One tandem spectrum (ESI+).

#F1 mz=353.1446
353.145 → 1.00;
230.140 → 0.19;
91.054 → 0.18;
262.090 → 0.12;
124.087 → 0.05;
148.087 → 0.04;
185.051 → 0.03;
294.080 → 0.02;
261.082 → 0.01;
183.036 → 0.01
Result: [M]+ of C25H22P, probably Benzyltriphenylphosphonium, c1ccc(C[P+](c2ccccc2)(c2ccccc2)c2ccccc2)cc1. Retention time: 15.9 min.

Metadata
Listed for the study as a whole: Synechococcus, environmental samples
Instrument: Q Exactive
Preparation in this study: Positive mode LC-MS/MS on a Q Exactive; marine dissolved organic matter and algal extracts.
Method: positive mode MS/MS, Q Exactive
Project: DOM Interlab-LCMS 2021 - lab22
